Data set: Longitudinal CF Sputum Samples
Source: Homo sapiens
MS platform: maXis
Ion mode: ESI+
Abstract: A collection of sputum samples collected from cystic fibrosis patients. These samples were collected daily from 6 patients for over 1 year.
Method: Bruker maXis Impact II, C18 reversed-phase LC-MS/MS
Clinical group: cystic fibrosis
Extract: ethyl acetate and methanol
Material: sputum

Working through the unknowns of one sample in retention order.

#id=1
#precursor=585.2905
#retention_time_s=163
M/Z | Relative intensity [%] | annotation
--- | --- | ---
70.059 | 13 | 
110.070 | 5 | 
112.047 | 8 | 
127.084 | 58 | 
128.087 | 3 | 
129.099 | 8 | 
136.061 | 17 | 
152.056 | 9 | 
155.080 | 100 | C5H9N5O+•
156.080 | 4 | 
169.133 | 17 | C9H17N2O+
173.092 | 3 | 
197.125 | 7 | C5H17N4O4+
216.089 | 8 | 
217.090 | 4 | 
235.092 | 4 | 
252.135 | 48 | C12H18N3O3+
253.136 | 8 | 
323.209 | 23 | 
332.077 | 4 | 
341.156 | 4 | 
351.204 | 10 | 
420.224 | 4 | 
431.227 | 7 | 
432.217 | 5 | 
438.237 | 9 | 
528.269 | 12 | 
585.287 | 7 | C25H41N6O10+ (precursor)
ID: Ion C25H41N6O10+, likely [M+H]+ of C25H40N6O10; structure open. (p = 0.73).
Candidates for C25H40N6O10 [M+H]+, with the chance of each: CC(C)C(NC(=O)C1CCCN1C(=O)C1CCCN1C(=O)CN)C(=O)NC(CO)C(=O)NC(CCC(=O)O)C(=O)O (in silico) 18%; none of these 82%

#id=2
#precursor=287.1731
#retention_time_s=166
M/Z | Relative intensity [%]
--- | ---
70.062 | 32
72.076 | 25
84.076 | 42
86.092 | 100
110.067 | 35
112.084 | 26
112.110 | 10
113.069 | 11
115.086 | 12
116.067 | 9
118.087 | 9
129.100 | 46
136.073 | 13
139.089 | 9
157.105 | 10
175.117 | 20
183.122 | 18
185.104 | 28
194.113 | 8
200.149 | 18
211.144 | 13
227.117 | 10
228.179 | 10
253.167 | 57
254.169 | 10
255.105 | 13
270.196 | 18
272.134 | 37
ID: Small ions: 118.087 C5H12NO2+, 115.086 C5H11N2O+.

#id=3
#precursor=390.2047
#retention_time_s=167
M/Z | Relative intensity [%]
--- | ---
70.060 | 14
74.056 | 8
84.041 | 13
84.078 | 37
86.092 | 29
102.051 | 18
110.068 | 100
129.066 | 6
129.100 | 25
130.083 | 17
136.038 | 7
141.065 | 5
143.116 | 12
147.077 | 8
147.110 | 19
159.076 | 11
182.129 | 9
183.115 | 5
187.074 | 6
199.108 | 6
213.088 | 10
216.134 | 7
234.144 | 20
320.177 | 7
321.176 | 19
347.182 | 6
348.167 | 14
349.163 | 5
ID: Small ions: 159.076 C6H11N2O3+, 141.065 C6H9N2O2+.

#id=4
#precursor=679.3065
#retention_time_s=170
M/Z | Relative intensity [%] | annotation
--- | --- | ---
70.061 | 6 | 
84.078 | 5 | 
110.068 | 100 | 
111.071 | 8 | 
129.098 | 4 | 
185.090 | 14 | 
213.086 | 22 | C9H13N2O4+
217.081 | 6 | C8H13N2O5+
235.116 | 7 | 
244.131 | 5 | C11H14N7+
248.161 | 4 | 
304.175 | 5 | 
314.138 | 6 | 
320.173 | 39 | 
321.174 | 10 | 
332.147 | 49 | 
333.147 | 7 | 
348.169 | 97 | 
349.170 | 17 | 
366.217 | 5 | C22H28N3O2+
445.227 | 4 | 
446.260 | 13 | 
447.263 | 4 | 
451.189 | 5 | 
469.206 | 11 | 
560.249 | 9 | 
578.256 | 5 | C25H36N7O9+
679.305 | 62 | C29H43N8O11+ (precursor)
ID: Ion formula probably C29H43N8O11+. (p = 0.65).
Candidates for C29H42N8O11 [M+H]+, with the chance of each: CC(C)C(NC(=O)C1CCC(=O)N1)C(=O)NC(Cc1cnc[nH]1)C(=O)N1CCCC1C(=O)NC(CC(=O)O)C(=O)NC(C(=O)O)C(C)O (in silico) 11%; none of these 89%

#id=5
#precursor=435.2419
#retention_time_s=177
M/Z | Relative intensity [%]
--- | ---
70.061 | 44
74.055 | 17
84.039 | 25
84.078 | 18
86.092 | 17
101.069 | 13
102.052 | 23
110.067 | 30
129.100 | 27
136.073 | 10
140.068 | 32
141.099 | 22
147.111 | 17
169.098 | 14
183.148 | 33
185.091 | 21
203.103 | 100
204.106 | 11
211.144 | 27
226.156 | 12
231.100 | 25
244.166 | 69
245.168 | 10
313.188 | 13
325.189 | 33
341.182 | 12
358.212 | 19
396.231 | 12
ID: Likely magnesium adduct ion: MgC15H38N3O8Na+. (p = 0.59)

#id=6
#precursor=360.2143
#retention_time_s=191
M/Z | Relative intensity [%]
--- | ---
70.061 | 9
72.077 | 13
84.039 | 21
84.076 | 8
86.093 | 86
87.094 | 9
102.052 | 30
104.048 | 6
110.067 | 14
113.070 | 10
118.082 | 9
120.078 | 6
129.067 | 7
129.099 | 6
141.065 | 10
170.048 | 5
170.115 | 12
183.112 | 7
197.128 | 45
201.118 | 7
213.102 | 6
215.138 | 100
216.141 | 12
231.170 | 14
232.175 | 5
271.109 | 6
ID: Composition C16H30N3O6+; not identified further. A better scan would help confirm this.

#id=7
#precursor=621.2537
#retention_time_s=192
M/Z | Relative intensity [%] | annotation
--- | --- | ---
70.061 | 24 | 
102.052 | 34 | 
120.078 | 42 | 
129.099 | 82 | 
166.085 | 15 | C7H10N4O+•
185.090 | 77 | C6H11N5O2+•
186.096 | 14 | 
196.061 | 24 | 
199.106 | 18 | 
213.088 | 93 | 
221.093 | 14 | C14H11N3+•
227.103 | 27 | 
246.077 | 13 | 
263.103 | 27 | 
280.132 | 16 | C18H18NO2+
324.121 | 33 | 
341.146 | 14 | C14H21N4O6+
342.130 | 100 | 
343.134 | 13 | 
393.971 | 15 | 
455.988 | 19 | 
456.175 | 15 | C23H26N3O7+
457.158 | 30 | 
475.994 | 35 | 
477.993 | 22 | 
506.227 | 14 | 
540.008 | 79 | 
558.023 | 28 | 
ID: Tentatively NC(=O)CC(NC(=O)C(CCC(=O)O)NC(=O)C1CCCN1C(=O)C(N)CC(=O)O)C(=O)NC(Cc1ccccc1)C(=O)O or a related isomer (C27H36N6O11, [M+H]+). Likely class: Polypeptides. (p = 0.62).
Candidates for C27H36N6O11 [M+H]+, with the chance of each: NC(=O)CC(NC(=O)C(CCC(=O)O)NC(=O)C1CCCN1C(=O)C(N)CC(=O)O)C(=O)NC(Cc1ccccc1)C(=O)O 62%; none of these 38%

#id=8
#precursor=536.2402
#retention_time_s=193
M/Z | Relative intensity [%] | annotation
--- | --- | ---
70.061 | 8 | 
74.055 | 9 | 
86.093 | 7 | 
101.067 | 10 | 
104.050 | 54 | C7H6N+
110.067 | 9 | 
118.083 | 8 | 
120.078 | 11 | 
127.085 | 24 | 
129.100 | 7 | 
136.076 | 6 | C8H10NO+
145.096 | 100 | 
173.091 | 92 | C7H13N2O3+
174.056 | 7 | 
174.095 | 10 | 
175.089 | 11 | C7H15N2OS+
187.111 | 9 | C13H15O+
201.067 | 10 | 
203.086 | 8 | C16H11+
215.103 | 7 | C9H15N2O4+
219.079 | 20 | 
220.083 | 7 | 
233.114 | 50 | C9H17N2O5+
247.076 | 38 | 
291.148 | 17 | 
318.113 | 12 | 
364.156 | 9 | C19H26NO4S+
419.162 | 9 | 
ID: Ion formula probably C21H38N5O9S+. (p = 0.50)
